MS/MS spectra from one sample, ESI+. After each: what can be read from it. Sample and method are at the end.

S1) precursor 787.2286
71.0498 → 6 (C4H7O+); 85.0289 → 11 (C4H5O2+); 129.0545 → 4 (C6H9O3+); 317.0652 → 100 (C16H13O7+); 479.1178 → 26 (C22H23O12+)
Call: Tentatively COc1cc(-c2oc3cc(OC4OC(COC5OC(C)C(O)C(O)C5O)C(O)C(O)C4O)cc(O)c3c(=O)c2OC2OC(CO)C(O)C(O)C2O)ccc1O or a related isomer (C34H42O21, [M+H]+). Observed at 3.6 min.
Ranked candidates for C34H42O21 [M+H]+: COc1cc(-c2oc3cc(OC4OC(CO)C(O)C(O)C4O)cc(O)c3c(=O)c2OC2OC(COC3OC(C)C(O)C(O)C3O)C(O)C(O)C2O)ccc1O: 0.12; COc1cc(-c2oc3cc(OC4OC(CO)C(O)C(O)C4O)cc(O)c3c(=O)c2OC2OC(CO)C(O)C(O)C2OC2OC(C)C(O)C(O)C2O)ccc1O: 0.06; COc1cc(-c2oc3cc(OC4OC(COC5OC(C)C(O)C(O)C5O)C(O)C(O)C4O)cc(O)c3c(=O)c2OC2OC(CO)C(O)C(O)C2O)ccc1O: 0.05; COc1ccc(-c2oc3cc(OC4OC(CO)C(O)C(O)C4O)cc(O)c3c(=O)c2OC2OC(COC3OC(C)C(O)C(O)C3O)C(O)C(O)C2O)cc1O: 0.05; none of these: 0.72

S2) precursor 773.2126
71.0498 → 5 (C4H7O+); 85.0289 → 11 (C4H5O2+); 129.0547 → 4; 303.0496 → 100 (C15H11O7+); 465.1026 → 27 (C21H21O12+)
Call: C33H41O21+; most likely C33H40O21 as [M+H]+. No structure assigned. Observed at 3.6 min.
Ranked candidates for C33H40O21 [M+H]+: CC1OC(OC2C(Oc3c(-c4ccc(O)c(O)c4)oc4cc(OC5OC(CO)C(O)C(O)C5O)cc(O)c4c3=O)OC(CO)C(O)C2O)C(O)C(O)C1O: 0.08; CC1OC(OCC2OC(Oc3c(-c4ccc(O)cc4)oc4cc(O)c(OC5OC(CO)C(O)C(O)C5O)c(O)c4c3=O)C(O)C(O)C2O)C(O)C(O)C1O: 0.04; CC1OC(OCC2OC(Oc3cc(O)c4c(=O)c(OC5OC(CO)C(O)C(O)C5O)c(-c5ccc(O)c(O)c5)oc4c3)C(O)C(O)C2O)C(O)C(O)C1O: 0.03; none of these: 0.85

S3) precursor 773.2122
71.0498 → 5 (C4H7O+); 85.0289 → 11 (C4H5O2+); 129.0547 → 4 (C6H9O3+); 303.0496 → 100 (C15H11O7+); 465.1025 → 29 (C21H21O12+)
Call: C33H41O21+; most likely C33H40O21 as [M+H]+. No structure assigned. Class: Flavonoids. Observed at 3.6 min.
Ranked candidates for C33H40O21 [M+H]+: CC1OC(OC2C(Oc3c(-c4ccc(O)c(O)c4)oc4cc(OC5OC(CO)C(O)C(O)C5O)cc(O)c4c3=O)OC(CO)C(O)C2O)C(O)C(O)C1O: 0.08; CC1OC(OCC2OC(Oc3c(-c4ccc(O)cc4)oc4cc(O)c(OC5OC(CO)C(O)C(O)C5O)c(O)c4c3=O)C(O)C(O)C2O)C(O)C(O)C1O: 0.04; CC1OC(OCC2OC(Oc3cc(O)c4c(=O)c(OC5OC(CO)C(O)C(O)C5O)c(-c5ccc(O)c(O)c5)oc4c3)C(O)C(O)C2O)C(O)C(O)C1O: 0.03; none of these: 0.85

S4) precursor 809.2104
80.0565 → 4; 123.9000 → 5; 159.0897 → 6; 331.0998 → 74 (C12H20NaO9+); 397.0922 → 6 (C21H17O8+); 617.4373 → 7; 647.1576 → 98 (C28H32NaO16+); 777.7231 → 6; 809.2101 → 100 (C34H42NaO21+ precursor)
Call: C34H42NaO21+; most likely C34H42O21 as [M+Na]+. No structure assigned. Class: Flavonoids. Observed at 3.7 min.
Ranked candidates for C34H42O21 [M+Na]+: COc1ccc(-c2oc3cc(OC4OC(CO)C(O)C(O)C4O)cc(O)c3c(=O)c2OC2OC(COC3OC(C)C(O)C(O)C3O)C(O)C(O)C2O)cc1O: 0.23; COc1cc(-c2oc3cc(OC4OC(COC5OC(C)C(O)C(O)C5O)C(O)C(O)C4O)cc(O)c3c(=O)c2OC2OC(CO)C(O)C(O)C2O)ccc1O: 0.10; none of these: 0.67

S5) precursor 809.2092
187.0582 → 2; 317.0652 → 2; 331.0996 → 70 (C12H20NaO9+); 338.0383 → 3; 339.0482 → 3; 501.0963 → 6; 647.1578 → 80 (C28H32NaO16+); 809.2102 → 100 (C34H42NaO21+ precursor)
Call: Tentatively COc1ccc(-c2oc3cc(OC4OC(CO)C(O)C(O)C4O)cc(O)c3c(=O)c2OC2OC(COC3OC(C)C(O)C(O)C3O)C(O)C(O)C2O)cc1O or a related isomer (C34H42O21, [M+Na]+). Observed at 3.7 min.
Ranked candidates for C34H42O21 [M+Na]+: COc1ccc(-c2oc3cc(OC4OC(CO)C(O)C(O)C4O)cc(O)c3c(=O)c2OC2OC(COC3OC(C)C(O)C(O)C3O)C(O)C(O)C2O)cc1O: 0.25; COc1cc(-c2oc3cc(OC4OC(CO)C(O)C(O)C4O)cc(O)c3c(=O)c2OC2OC(COC3OC(C)C(O)C(O)C3O)C(O)C(O)C2O)ccc1O: 0.15; COc1cc(-c2oc3cc(OC4OC(COC5OC(C)C(O)C(O)C5O)C(O)C(O)C4O)cc(O)c3c(=O)c2OC2OC(CO)C(O)C(O)C2O)ccc1O: 0.11; none of these: 0.49

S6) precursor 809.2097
331.0995 → 52 (C12H20NaO9+); 338.0393 → 3; 339.0453 → 7; 501.1016 → 8; 647.1580 → 100 (C28H32NaO16+); 747.1462 → 3; 809.2101 → 91 (C34H42NaO21+ precursor)
Call: Tentatively COc1ccc(-c2oc3cc(OC4OC(CO)C(O)C(O)C4O)cc(O)c3c(=O)c2OC2OC(COC3OC(C)C(O)C(O)C3O)C(O)C(O)C2O)cc1O or a related isomer (C34H42O21, [M+Na]+). Observed at 3.7 min.
Ranked candidates for C34H42O21 [M+Na]+: COc1ccc(-c2oc3cc(OC4OC(CO)C(O)C(O)C4O)cc(O)c3c(=O)c2OC2OC(COC3OC(C)C(O)C(O)C3O)C(O)C(O)C2O)cc1O: 0.25; COc1cc(-c2oc3cc(OC4OC(CO)C(O)C(O)C4O)cc(O)c3c(=O)c2OC2OC(COC3OC(C)C(O)C(O)C3O)C(O)C(O)C2O)ccc1O: 0.15; COc1cc(-c2oc3cc(OC4OC(COC5OC(C)C(O)C(O)C5O)C(O)C(O)C4O)cc(O)c3c(=O)c2OC2OC(CO)C(O)C(O)C2O)ccc1O: 0.11; none of these: 0.49

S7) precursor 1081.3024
83.0497 → 6 (C5H7O+); 111.0441 → 5 (C6H7O2+); 147.0440 → 44 (C9H7O2+); 293.1015 → 32 (C15H17O6+); 303.0494 → 100 (C15H11O7+); 318.0664 → 4; 455.1536 → 15 (C21H27O11+); 465.1027 → 35 (C21H21O12+); 687.6566 → 4; 689.1463 → 4; 799.6242 → 4; 1062.8551 → 4
Call: Tentatively CC1OC(OCC2OC(Oc3c(-c4ccc(O)c(O)c4)oc4cc(OC5OC(CO)C(O)C(O)C5O)cc(O)c4c3=O)C(OC3OC(COC(=O)C=Cc4ccc(O)cc4)C(O)C(O)C3O)C(O)C2O)C(O)C(O)C1O or a related isomer (C48H56O28, [M+H]+). Observed at 3.7 min.

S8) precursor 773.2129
71.0499 → 6 (C4H7O+); 85.0288 → 11 (C4H5O2+); 129.0547 → 5 (C6H9O3+); 163.0385 → 4; 274.9981 → 2; 303.0497 → 100 (C15H11O7+); 317.0984 → 2; 336.1064 → 4; 336.1440 → 3; 429.4599 → 2; 465.1011 → 26; 549.4697 → 2; 689.6454 → 2; 746.1111 → 3
Call: C33H41O21+; most likely C33H40O21 as [M+H]+. No structure assigned. Class: Flavonoids. Observed at 3.8 min.
Ranked candidates for C33H40O21 [M+H]+: CC1OC(OC2C(Oc3c(-c4ccc(O)c(O)c4)oc4cc(OC5OC(CO)C(O)C(O)C5O)cc(O)c4c3=O)OC(CO)C(O)C2O)C(O)C(O)C1O: 0.08; CC1OC(OCC2OC(Oc3c(-c4ccc(O)cc4)oc4cc(O)c(OC5OC(CO)C(O)C(O)C5O)c(O)c4c3=O)C(O)C(O)C2O)C(O)C(O)C1O: 0.04; CC1OC(OCC2OC(Oc3cc(O)c4c(=O)c(OC5OC(CO)C(O)C(O)C5O)c(-c5ccc(O)c(O)c5)oc4c3)C(O)C(O)C2O)C(O)C(O)C1O: 0.03; none of these: 0.85

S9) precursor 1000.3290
204.1225 → 25 (C9H18NO4+); 327.0492 → 16 (C17H11O7+); 366.1738 → 7; 367.0687 → 17 (C19H13NO7+•); 381.0600 → 6 (C20H13O8+); 383.0750 → 6 (C20H15O8+); 450.1549 → 19 (C25H24NO7+); 468.1652 → 21 (C25H26NO8+); 482.1444 → 34 (C25H24NO9+); 494.1439 → 100 (C26H24NO9+); 512.1555 → 49 (C26H26NO10+); 656.1902 → 4; 674.2090 → 9 (C32H36NO15+); 747.4511 → 6
Call: Tentative composition C44H58NO25+. Observed at 3.8 min.

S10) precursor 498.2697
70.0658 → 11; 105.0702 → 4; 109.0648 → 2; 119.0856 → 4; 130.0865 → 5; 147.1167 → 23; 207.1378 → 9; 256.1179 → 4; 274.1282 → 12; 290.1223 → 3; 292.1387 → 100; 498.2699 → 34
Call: Formula candidates: C25H40NO9+, score 0.84. Assuming C25H40NO9+: fragment formulas: 292.1387 C12H22NO7+, 274.1282 C12H20NO6+, 256.1179 C12H18NO5+, 207.1378 C13H19O2+, 147.1167 C11H15+, 119.0856 C9H11+, 105.0702 C8H9+. Observed at 3.8 min.

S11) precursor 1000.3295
85.0290 → 10 (C4H5O2+); 204.1228 → 21 (C9H18NO4+); 327.0499 → 14 (C17H11O7+); 366.1761 → 8 (C15H28NO9+); 367.0680 → 17 (C19H13NO7+•); 450.1541 → 16 (C25H24NO7+); 468.1649 → 5 (C25H26NO8+); 482.1443 → 56 (C25H24NO9+); 494.1440 → 100 (C26H24NO9+); 512.1545 → 86 (C26H26NO10+); 530.1675 → 6; 674.2113 → 6; 692.2222 → 7; 854.2711 → 7 (C38H48NO21+)
Call: Tentative composition C44H58NO25+. Observed at 3.8 min.

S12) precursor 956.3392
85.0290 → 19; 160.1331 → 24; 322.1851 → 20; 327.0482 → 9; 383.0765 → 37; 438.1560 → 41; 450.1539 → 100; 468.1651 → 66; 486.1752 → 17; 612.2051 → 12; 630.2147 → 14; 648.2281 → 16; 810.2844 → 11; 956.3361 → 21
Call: Neutral losses: C6H10O4 to 810.2844. Low-mass fragments fit 160.1331 C8H18NO2+, 85.0290 C4H5O2+. Observed at 3.9 min.

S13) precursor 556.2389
119.0494 → 11 (C8H7O+); 131.0493 → 85 (C9H7O+); 137.0597 → 49 (C8H9O2+); 147.0443 → 15 (C9H7O2+); 151.0752 → 23 (C9H11O2+); 161.0596 → 86 (C10H9O2+); 163.0752 → 100 (C10H11O2+); 175.0753 → 25 (C11H11O2+); 179.0703 → 40 (C10H11O3+); 187.0758 → 20 (C12H11O2+); 205.0858 → 20 (C12H13O3+); 309.1116 → 11; 311.1280 → 18; 536.3302 → 9
Call: Tentatively COc1cc(C(OC2OC(CO)C(O)C(O)C2O)C(CO)Oc2ccc(C=CCO)cc2OC)ccc1O or a related isomer (C26H34O12, [M+NH4]+). Observed at 3.9 min.
Ranked candidates for C26H34O12 [M+NH4]+: Citrusin A, COc1cc(C=CCO)ccc1OC(CO)C(O)c1ccc(OC2OC(CO)C(O)C(O)C2O)c(OC)c1: 0.30; COc1ccc(C(OC2OC(CO)C(O)C(O)C2O)C(CO)Oc2ccc(C=CCO)cc2OC)cc1O: 0.13; COc1cc(C(OC2OC(CO)C(O)C(O)C2O)C(CO)Oc2ccc(C=CCO)cc2OC)ccc1O: 0.11; COc1cc(C(O)C(CO)Oc2ccc(C=CCOC3OC(CO)C(O)C(O)C3O)cc2OC)ccc1O: 0.07; COc1cc(C(O)C(COC2OC(CO)C(O)C(O)C2O)Oc2ccc(C=CCO)cc2OC)ccc1O: 0.07; none of these: 0.32

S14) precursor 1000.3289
85.0288 → 7 (C4H5O2+); 204.1230 → 17 (C9H18NO4+); 327.0490 → 12 (C17H11O7+); 367.0695 → 14 (C19H13NO7+•); 450.1541 → 23 (C25H24NO7+); 468.1676 → 11; 482.1439 → 46 (C25H24NO9+); 494.1443 → 100 (C26H24NO9+); 512.1555 → 73 (C26H26NO10+); 530.1672 → 7; 656.1932 → 8; 674.2098 → 6 (C32H36NO15+); 692.2133 → 6; 854.2726 → 6 (C38H48NO21+)
Call: Tentative composition C44H58NO25+. Observed at 3.9 min.

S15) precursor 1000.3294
85.0289 → 9 (C4H5O2+); 204.1237 → 22 (C9H18NO4+); 327.0484 → 11; 366.1772 → 7 (C15H28NO9+); 367.0690 → 12 (C19H13NO7+•); 381.0606 → 4; 450.1544 → 21 (C25H24NO7+); 468.1640 → 15 (C25H26NO8+); 482.1437 → 38 (C25H24NO9+); 494.1443 → 100 (C26H24NO9+); 512.1547 → 65 (C26H26NO10+); 656.1974 → 6 (C32H34NO14+); 674.2020 → 7; 692.2194 → 5 (C32H38NO16+)
Call: Tentative composition C44H58NO25+. Observed at 3.9 min.

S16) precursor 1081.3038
83.0497 → 9 (C5H7O+); 85.0288 → 4; 111.0444 → 8 (C6H7O2+); 147.0439 → 18 (C9H7O2+); 163.0390 → 70 (C9H7O3+); 273.0771 → 4; 287.0547 → 100 (C15H11O6+); 303.0495 → 46 (C15H11O7+); 309.0970 → 11 (C15H17O7+); 449.1071 → 33 (C21H21O11+); 465.1032 → 6 (C21H21O12+); 466.7692 → 3; 471.1501 → 43 (C21H27O12+); 552.5295 → 4
Call: Tentatively CC1OC(OCC2OC(Oc3c(-c4ccc(O)c(O)c4)oc4cc(OC5OC(CO)C(O)C(O)C5O)cc(O)c4c3=O)C(OC3OC(COC(=O)C=Cc4ccc(O)cc4)C(O)C(O)C3O)C(O)C2O)C(O)C(O)C1O or a related isomer (C48H56O28, [M+H]+). Observed at 3.9 min.
Ranked candidates for C48H56O28 [M+H]+: CC1OC(OCC2OC(Oc3c(-c4ccc(O)c(O)c4)oc4cc(OC5OC(CO)C(O)C(O)C5O)cc(O)c4c3=O)C(OC3OC(COC(=O)C=Cc4ccc(O)cc4)C(O)C(O)C3O)C(O)C2O)C(O)C(O)C1O: 0.08; CC1OC(Oc2cc(O)c3c(=O)c(OC4OC(COC5OC(C)C(OC(=O)C=Cc6ccc(O)c(O)c6)C(OC6OC(CO)C(O)C(O)C6O)C5O)C(O)C(O)C4O)c(-c4ccc(O)c(O)c4)oc3c2)C(O)C(O)C1O (in silico): 0.05; none of these: 0.87

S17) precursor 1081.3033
147.0439 → 17 (C9H7O2+); 163.0386 → 12 (C9H7O3+); 165.0547 → 5 (C9H9O3+); 287.0539 → 14; 293.1017 → 8 (C15H17O6+); 303.0496 → 100 (C15H11O7+); 309.0980 → 3; 336.0892 → 3; 336.1264 → 3; 449.1094 → 5 (C21H21O11+); 465.1031 → 30 (C21H21O12+); 471.1486 → 6 (C21H27O12+)
Call: Tentatively CC1OC(OCC2OC(Oc3c(-c4ccc(O)c(O)c4)oc4cc(OC5OC(CO)C(O)C(O)C5O)cc(O)c4c3=O)C(OC3OC(COC(=O)C=Cc4ccc(O)cc4)C(O)C(O)C3O)C(O)C2O)C(O)C(O)C1O or a related isomer (C48H56O28, [M+H]+). Class: Flavonoids. Observed at 3.9 min.

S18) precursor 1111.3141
83.0497 → 6 (C5H7O+); 85.0291 → 3; 111.0442 → 7 (C6H7O2+); 127.0390 → 3; 163.0389 → 71 (C9H7O3+); 177.0539 → 3; 203.0719 → 3; 229.0854 → 4 (C14H13O3+); 273.0753 → 4 (C15H13O5+); 303.0486 → 4; 309.0970 → 10 (C15H17O7+); 317.0652 → 100 (C16H13O7+); 471.1491 → 37 (C21H27O12+); 479.1183 → 30 (C22H23O12+)
Call: Composition C49H59O29+; not identified further. This scan alone may not settle the call. Observed at 3.9 min.

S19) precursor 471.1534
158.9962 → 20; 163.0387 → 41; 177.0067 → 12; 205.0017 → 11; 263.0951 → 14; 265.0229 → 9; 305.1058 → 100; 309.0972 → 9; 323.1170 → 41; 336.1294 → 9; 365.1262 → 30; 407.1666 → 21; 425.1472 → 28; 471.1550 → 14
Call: Reads as iron adduct ion (FeC18H31N4O7+). Observed at 3.9 min.

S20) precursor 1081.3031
82.9012 → 3; 147.0439 → 12 (C9H7O2+); 163.0387 → 7 (C9H7O3+); 165.0546 → 3; 255.0650 → 3; 287.0548 → 6 (C15H11O6+); 293.1017 → 5 (C15H17O6+); 303.0493 → 100 (C15H11O7+); 336.0843 → 5; 336.1220 → 7; 336.1729 → 2; 465.1029 → 25 (C21H21O12+); 474.9318 → 3; 746.1036 → 3
Call: Tentatively CC1OC(OCC2OC(Oc3c(-c4ccc(O)c(O)c4)oc4cc(OC5OC(CO)C(O)C(O)C5O)cc(O)c4c3=O)C(OC3OC(COC(=O)C=Cc4ccc(O)cc4)C(O)C(O)C3O)C(O)C2O)C(O)C(O)C1O or a related isomer (C48H56O28, [M+H]+). Observed at 3.9 min.

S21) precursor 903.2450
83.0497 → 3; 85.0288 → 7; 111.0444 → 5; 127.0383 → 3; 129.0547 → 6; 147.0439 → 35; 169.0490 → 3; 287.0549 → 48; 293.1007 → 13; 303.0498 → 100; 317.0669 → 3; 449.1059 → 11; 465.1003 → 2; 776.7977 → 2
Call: Low-mass fragments fit 129.0547 C6H9O3+, 111.0444 C6H7O2+, 85.0288 C4H5O2+. Observed at 4.3 min.

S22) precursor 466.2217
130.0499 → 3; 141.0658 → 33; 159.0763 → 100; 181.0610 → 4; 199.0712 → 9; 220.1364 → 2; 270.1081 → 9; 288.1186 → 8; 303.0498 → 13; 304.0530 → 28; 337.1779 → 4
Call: Low-mass fragments fit 159.0763 C6H11N2O3+, 141.0658 C6H9N2O2+. Formula candidates: C19H36N3O8S+, score 0.09. Observed at 4.3 min.

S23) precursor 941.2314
69.0746 → 5; 80.0460 → 5; 451.4254 → 5; 477.1370 → 84 (C21H26NaO11+); 779.1777 → 62 (C36H36NaO18+); 941.2304 → 100 (C42H46NaO23+ precursor)
Call: Tentatively CC1OC(OCC2OC(Oc3c(-c4ccc(O)c(O)c4)oc4cc(OC5OC(CO)C(O)C(O)C5O)cc(O)c4c3=O)C(O)C(O)C2O)C(O)C(O)C1OC(=O)C=Cc1ccc(O)cc1 or a related isomer (C42H46O23, [M+Na]+). Observed at 4.4 min.
Ranked candidates for C42H46O23 [M+Na]+: Antioxidant agent-18, CC1OC(Oc2c(-c3ccc(O)c(O)c3)oc3cc(OC4OC(CO)C(O)C(O)C4O)cc(O)c3c2=O)C(OC2OC(COC(=O)C=Cc3ccc(O)cc3)C(O)C(O)C2O)C(O)C1O: 0.30; CC1OC(OCC2OC(Oc3c(-c4ccc(O)c(O)c4)oc4cc(OC5OC(CO)C(O)C(O)C5O)cc(O)c4c3=O)C(O)C(O)C2O)C(O)C(O)C1OC(=O)C=Cc1ccc(O)cc1: 0.08; O=C(C=Cc1ccccc1)OCC1OC(OC2C(Oc3c(-c4ccc(O)c(O)c4)oc4cc(OC5OC(CO)C(O)C(O)C5O)cc(O)c4c3=O)OC(CO)C(O)C2O)C(O)C(O)C1O (in silico): 0.03; none of these: 0.59

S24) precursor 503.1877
85.0288 → 6 (C4H5O2+); 137.0597 → 100 (C8H9O2+); 161.0597 → 22 (C10H9O2+); 175.0753 → 44 (C11H11O2+); 187.0754 → 14 (C12H11O2+); 199.0751 → 9 (C13H11O2+); 247.0757 → 3; 251.1063 → 14 (C17H15O2+); 263.1052 → 4 (C16H16NaO2+); 279.1016 → 22; 291.1017 → 16; 292.1081 → 5; 311.1275 → 49 (C19H19O4+); 323.1273 → 24
Call: Tentative composition C24H32NaO10+. This scan alone may not settle the call. Observed at 4.4 min.

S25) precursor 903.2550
83.0498 → 4; 129.0548 → 4 (C6H9O3+); 147.0439 → 76 (C9H7O2+); 165.0546 → 4; 271.0614 → 4; 287.0547 → 100 (C15H11O6+); 293.1013 → 23 (C15H17O6+); 303.0499 → 23 (C15H11O7+); 360.9555 → 4; 420.2454 → 4; 432.4706 → 4; 449.1084 → 26 (C21H21O11+); 747.5946 → 8; 806.9724 → 4
Call: Tentatively CC1OC(Oc2cc(O)c3c(=O)c(OC4OC(COC(=O)C=Cc5ccc(O)cc5)C(O)C(O)C4OC4OC(C)C(O)C(O)C4O)c(-c4ccc(O)c(O)c4)oc3c2)C(O)C(O)C1O or a related isomer (C42H46O22, [M+H]+). Observed at 4.5 min.
Ranked candidates for C42H46O22 [M+H]+: CC1OC(OCC2OC(Oc3c(-c4ccc(O)c(O)c4)oc4cc(OC5OC(C)C(O)C(O)C5O)cc(O)c4c3=O)C(O)C(O)C2OC(=O)C=Cc2ccc(O)cc2)C(O)C(O)C1O: 0.19; CC1OC(Oc2cc(O)c3c(=O)c(OC4OC(COC(=O)C=Cc5ccc(O)cc5)C(O)C(O)C4OC4OC(C)C(O)C(O)C4O)c(-c4ccc(O)c(O)c4)oc3c2)C(O)C(O)C1O: 0.12; Sarmenoside II, CC1OC(Oc2cc(O)c3c(=O)c(OC4OC(C)C(O)C(O)C4OC4OC(COC(=O)C=Cc5ccc(O)cc5)C(O)C(O)C4O)c(-c4ccc(O)c(O)c4)oc3c2)C(O)C(O)C1O: 0.03; none of these: 0.66

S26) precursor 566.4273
96.0812 → 1; 114.0915 → 5 (C6H12NO+); 209.1646 → 8 (C12H21N2O+); 226.1916 → 2; 228.1592 → 3 (C12H22NO3+); 322.2484 → 9 (C18H32N3O2+); 339.2749 → 2 (C18H35N4O2+); 340.2575 → 1; 341.2432 → 3 (C18H33N2O4+); 434.3475 → 1; 435.3326 → 14 (C24H43N4O3+); 453.3435 → 5 (C24H45N4O4+); 548.4167 → 43 (C30H54N5O4+ (loss of H2O)); 566.4271 → 100 (C30H56N5O5+ precursor)
Call: [M+H]+ of C30H55N5O5; best candidate, uncertain: O=C1CCCCCNC(=O)CCCCCNC(=O)CCCCCNC(=O)CCCCCNC(=O)CCCCCN1. Observed at 4.6 min.
Ranked candidates for C30H55N5O5 [M+H]+: O=C1CCCCCNC(=O)CCCCCNC(=O)CCCCCNC(=O)CCCCCNC(=O)CCCCCN1: 0.57; none of these: 0.43

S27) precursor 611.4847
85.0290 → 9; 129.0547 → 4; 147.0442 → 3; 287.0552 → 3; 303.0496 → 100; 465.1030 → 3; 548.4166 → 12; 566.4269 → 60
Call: Neutral losses: C2H7N to 566.4269. Low-mass fragments fit 85.0290 C4H5O2+. Observed at 4.6 min.

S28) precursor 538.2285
85.0288 → 8 (C4H5O2+); 91.0395 → 11 (C3H7O3+); 137.0597 → 100 (C8H9O2+); 161.0598 → 19 (C10H9O2+); 163.0749 → 17 (C10H11O2+); 175.0754 → 73 (C11H11O2+); 187.0754 → 10 (C12H11O2+); 199.0760 → 10 (C13H11O2+); 251.1067 → 8 (C17H15O2+); 279.1021 → 23 (C18H15O3+); 291.1016 → 16 (C19H15O3+); 311.1270 → 90 (C19H19O4+); 323.1276 → 50; 341.1378 → 7 (C20H21O5+)
Call: Tentatively COc1cc(C2Oc3c(OC)cc(C=CCO)cc3C2COC2OC(CO)C(O)C(O)C2O)ccc1O or a related isomer (C26H32O11, [M+NH4]+). Observed at 4.7 min.
Ranked candidates for C26H32O11 [M+NH4]+: Dehydrodiconiferyl alcohol 4-O-beta-D-glucopyranoside, COc1cc(C2Oc3c(OC)cc(C=CCO)cc3C2CO)ccc1OC1OC(CO)C(O)C(O)C1O: 0.30; COc1cc(C2Oc3c(OC)cc(C=CCO)cc3C2COC2OC(CO)C(O)C(O)C2O)ccc1O: 0.05; COc1cc(C2Oc3c(OC)cc(C=CCOC4OC(CO)C(O)C(O)C4O)cc3C2CO)ccc1O: 0.05; none of these: 0.60

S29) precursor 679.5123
114.0917 → 6 (C6H12NO+); 209.1646 → 10 (C12H21N2O+); 228.1591 → 3 (C12H22NO3+); 322.2486 → 12 (C18H32N3O2+); 339.2745 → 2 (C18H35N4O2+); 340.2588 → 2 (C18H34N3O3+); 341.2435 → 4 (C18H33N2O4+); 435.3318 → 7 (C24H43N4O3+); 452.3590 → 2 (C24H46N5O3+); 454.3263 → 2; 548.4162 → 13 (C30H54N5O4+); 566.4265 → 5 (C30H56N5O5+); 661.5007 → 36 (C36H65N6O5+ (loss of H2O)); 679.5109 → 100 (C36H67N6O6+ precursor)
Call: Tentative composition C36H67N6O6+. Class: Lactams. Observed at 4.7 min.

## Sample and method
Species: Strophostyles helvola
Mass spectrometer: Orbitrap Fusion
Setting: botanical garden, adult live plants
Title: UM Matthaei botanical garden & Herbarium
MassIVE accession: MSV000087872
